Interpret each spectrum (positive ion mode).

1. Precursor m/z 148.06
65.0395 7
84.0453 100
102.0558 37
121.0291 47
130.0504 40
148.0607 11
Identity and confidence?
Fragments with one fitting formula: 130.0504 C5H8NO3+, 102.0558 C4H8NO2+, 84.0453 C4H6NO+. Possible markers: 84.0453 (glutamate or glutamine fragment). Retention 14.8 min.

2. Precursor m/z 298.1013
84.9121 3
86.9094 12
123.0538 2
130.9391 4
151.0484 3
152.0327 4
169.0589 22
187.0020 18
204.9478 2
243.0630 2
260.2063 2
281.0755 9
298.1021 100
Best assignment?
Not annotated. Retention 14.9 min.

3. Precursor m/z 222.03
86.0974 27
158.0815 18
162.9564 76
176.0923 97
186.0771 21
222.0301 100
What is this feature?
Not annotated. Retention 14.9 min.

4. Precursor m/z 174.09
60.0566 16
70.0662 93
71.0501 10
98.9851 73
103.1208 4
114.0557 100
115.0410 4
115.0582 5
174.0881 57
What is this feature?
Fragments with one fitting formula: 114.0557 C5H8NO2+, 71.0501 C4H7O+, 70.0662 C4H8N+. Possible markers: 70.0662 (proline immonium). Retention 16.5 min.

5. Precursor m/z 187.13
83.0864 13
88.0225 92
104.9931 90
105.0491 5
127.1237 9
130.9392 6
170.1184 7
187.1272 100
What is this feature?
Not annotated. Retention 16.6 min.

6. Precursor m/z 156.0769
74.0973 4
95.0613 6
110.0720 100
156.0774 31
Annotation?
Fragments with one fitting formula: 95.0613 C5H7N2+. Retention 16.7 min.

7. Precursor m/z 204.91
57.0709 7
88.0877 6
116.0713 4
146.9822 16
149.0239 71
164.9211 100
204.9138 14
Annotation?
Unassigned. Retention 17.2 min.

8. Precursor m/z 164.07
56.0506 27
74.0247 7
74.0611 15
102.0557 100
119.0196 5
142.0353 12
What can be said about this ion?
Fragments with one fitting formula: 102.0557 C4H8NO2+, 74.0611 C3H8NO+, 74.0247 C2H4NO2+, 56.0506 C3H6N+. Retention 17.2 min.

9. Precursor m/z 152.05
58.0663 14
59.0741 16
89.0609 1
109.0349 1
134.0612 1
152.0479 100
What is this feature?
Fragments with one fitting formula: 89.0609 C4H9O2+, 58.0663 C3H8N+. Retention 17.5 min.

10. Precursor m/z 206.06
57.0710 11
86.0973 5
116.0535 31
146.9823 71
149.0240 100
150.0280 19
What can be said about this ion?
Fragments with one fitting formula: 86.0973 C5H12N+, 57.0710 C4H9+. Retention 17.9 min.

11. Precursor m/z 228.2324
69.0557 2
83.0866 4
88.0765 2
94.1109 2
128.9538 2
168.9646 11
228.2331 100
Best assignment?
Fragments with one fitting formula: 88.0765 C4H10NO+, 83.0866 C6H11+. Retention 17.9 min.

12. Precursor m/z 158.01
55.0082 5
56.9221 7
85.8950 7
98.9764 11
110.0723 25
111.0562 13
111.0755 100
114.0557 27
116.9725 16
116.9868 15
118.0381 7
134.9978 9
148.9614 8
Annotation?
Probably not a sample metabolite as such: calcium adduct ion, CaC2H9NO3Na+. Retention 18.1 min.

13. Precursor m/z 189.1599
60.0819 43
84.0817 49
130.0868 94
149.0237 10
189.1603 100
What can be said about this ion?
Fragments with one fitting formula: 84.0817 C5H10N+, 60.0819 C3H10N+. Possible markers: 84.0817 (lysine or pipecolate immonium). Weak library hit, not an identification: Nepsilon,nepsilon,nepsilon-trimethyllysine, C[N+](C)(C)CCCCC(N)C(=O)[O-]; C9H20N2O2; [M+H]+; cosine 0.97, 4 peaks. Retention 18.4 min.

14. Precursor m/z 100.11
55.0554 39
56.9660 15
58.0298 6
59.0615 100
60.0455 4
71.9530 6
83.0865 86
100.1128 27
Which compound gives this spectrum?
No confident match or formula. Retention 20.9 min.

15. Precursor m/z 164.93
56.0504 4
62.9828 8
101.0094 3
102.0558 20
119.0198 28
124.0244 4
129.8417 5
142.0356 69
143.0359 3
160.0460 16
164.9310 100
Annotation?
Unknown. Retention 21.0 min.

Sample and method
Instrument: Q Exactive
Preparation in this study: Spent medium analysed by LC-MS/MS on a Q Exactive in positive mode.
Material: spent medium
Method: Q Exactive, positive mode, LC-MS/MS
Run type: medium control
Treatment: no bacteria (control)
Project: Avena isolates exudates uptake
MassIVE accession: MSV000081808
